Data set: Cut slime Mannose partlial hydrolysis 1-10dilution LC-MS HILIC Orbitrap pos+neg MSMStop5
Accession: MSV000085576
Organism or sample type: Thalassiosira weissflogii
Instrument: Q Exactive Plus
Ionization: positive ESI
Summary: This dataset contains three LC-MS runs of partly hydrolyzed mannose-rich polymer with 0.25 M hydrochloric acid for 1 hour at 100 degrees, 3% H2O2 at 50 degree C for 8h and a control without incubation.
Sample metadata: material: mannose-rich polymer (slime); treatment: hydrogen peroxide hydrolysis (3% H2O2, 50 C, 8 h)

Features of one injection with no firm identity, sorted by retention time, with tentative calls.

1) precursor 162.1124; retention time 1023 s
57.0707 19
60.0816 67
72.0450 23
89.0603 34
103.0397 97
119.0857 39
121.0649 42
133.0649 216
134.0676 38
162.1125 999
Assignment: Tentative composition C7H16NO3+.

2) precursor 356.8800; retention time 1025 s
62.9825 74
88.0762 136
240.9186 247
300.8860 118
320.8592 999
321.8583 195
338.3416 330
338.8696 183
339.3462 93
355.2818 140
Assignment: Reads as inorganic or metal-containing ion.

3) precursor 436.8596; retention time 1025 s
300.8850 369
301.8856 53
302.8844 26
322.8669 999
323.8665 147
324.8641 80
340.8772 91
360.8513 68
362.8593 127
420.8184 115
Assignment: Reads as inorganic or metal-containing ion.

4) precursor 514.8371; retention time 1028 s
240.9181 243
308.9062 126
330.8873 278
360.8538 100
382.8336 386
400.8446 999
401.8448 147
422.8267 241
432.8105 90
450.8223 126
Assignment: Reads as inorganic or metal-containing ion.

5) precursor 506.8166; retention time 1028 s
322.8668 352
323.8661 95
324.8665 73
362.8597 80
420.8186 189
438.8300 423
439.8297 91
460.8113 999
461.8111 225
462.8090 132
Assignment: Reads as inorganic or metal-containing ion.

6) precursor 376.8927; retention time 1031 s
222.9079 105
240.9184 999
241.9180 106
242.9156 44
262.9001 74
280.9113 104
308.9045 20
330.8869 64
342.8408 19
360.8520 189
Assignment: Reads as inorganic or metal-containing ion.

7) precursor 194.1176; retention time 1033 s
58.0659 121 C3H8N+
59.0500 48 C3H7O+
89.0603 87
105.0700 15 C8H9+ (loss of C3H7NO2)
133.0649 103 C9H9O+ (loss of C2H7NO)
133.0860 25
134.0680 23
135.0441 181 C8H7O2+ (loss of C3H9N)
192.1384 276
194.1174 999 precursor
Assignment: Ion C11H16NO2+, likely [M+H]+ of C11H15NO2; structure open.
Ranked candidates for C11H15NO2 [M+H]+: 3,4-Methylenedioxy-N-methylamphetamine (MDMA), CNC(C)Cc1ccc2c(c1)OCO2, p=0.44; 1,3-Benzodioxolylbutanamine, CCC(N)Cc1ccc2c(c1)OCO2, p=0.04; not listed, p=0.52

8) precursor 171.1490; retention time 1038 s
72.0451 144 C3H6NO+ (loss of C6H13N)
83.0861 34 C6H11+ (loss of C3H8N2O)
89.0715 416 C3H9N2O+ (loss of C6H10)
95.0863 13
107.0859 10
109.1015 26 C8H13+ (loss of CH6N2O)
111.0808 9
153.0907 32
153.1278 8
171.1492 999 precursor
Assignment: Tentatively 3-Cyclohexyl-1,1-dimethylurea, CN(C)C(=O)NC1CCCCC1 (C9H18N2O, [M+H]+).
Ranked candidates for C9H18N2O [M+H]+: 3-Cyclohexyl-1,1-dimethylurea, CN(C)C(=O)NC1CCCCC1, p=0.65; not listed, p=0.35

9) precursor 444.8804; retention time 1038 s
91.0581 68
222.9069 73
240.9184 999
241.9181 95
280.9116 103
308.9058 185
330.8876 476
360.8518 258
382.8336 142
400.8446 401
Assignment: Reads as inorganic or metal-containing ion.

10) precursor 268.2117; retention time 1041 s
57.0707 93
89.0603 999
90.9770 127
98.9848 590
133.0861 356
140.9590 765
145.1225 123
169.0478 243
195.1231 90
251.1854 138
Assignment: Likely Tetraethyleneglycol monobutyl ether, CCCCOCCOCCOCCOCCO or a close isomer (C12H26O5, [M+NH4]+).

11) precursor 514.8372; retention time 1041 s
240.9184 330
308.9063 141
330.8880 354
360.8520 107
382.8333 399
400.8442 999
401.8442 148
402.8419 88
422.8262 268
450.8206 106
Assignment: Reads as inorganic or metal-containing ion.

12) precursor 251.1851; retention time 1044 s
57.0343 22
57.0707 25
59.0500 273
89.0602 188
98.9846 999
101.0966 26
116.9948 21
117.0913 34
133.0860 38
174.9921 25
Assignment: Composition C12H27O5+; not identified further. Some main peaks are unassigned, so the spectrum may be mixed.

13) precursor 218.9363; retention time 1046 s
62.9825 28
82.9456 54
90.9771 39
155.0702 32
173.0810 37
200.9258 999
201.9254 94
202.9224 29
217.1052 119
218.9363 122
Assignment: Reads as inorganic or metal-containing ion.

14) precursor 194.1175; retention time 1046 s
58.0660 123 C3H8N+
59.0500 45 C3H7O+
89.0602 89
133.0650 111 C9H9O+ (loss of C2H7NO)
133.0858 24
134.0682 22
135.0441 160 C8H7O2+ (loss of C3H9N)
177.1273 13
192.1384 293
194.1174 999 precursor
Assignment: Ion C11H16NO2+, likely [M+H]+ of C11H15NO2; structure open.
Ranked candidates for C11H15NO2 [M+H]+: 3,4-Methylenedioxy-N-methylamphetamine (MDMA), CNC(C)Cc1ccc2c(c1)OCO2, p=0.44; 1,3-Benzodioxolylbutanamine, CCC(N)Cc1ccc2c(c1)OCO2, p=0.05; not listed, p=0.51

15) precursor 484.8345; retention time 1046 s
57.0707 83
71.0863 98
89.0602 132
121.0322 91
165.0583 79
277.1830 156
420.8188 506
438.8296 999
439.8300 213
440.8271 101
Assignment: Reads as inorganic or metal-containing ion.
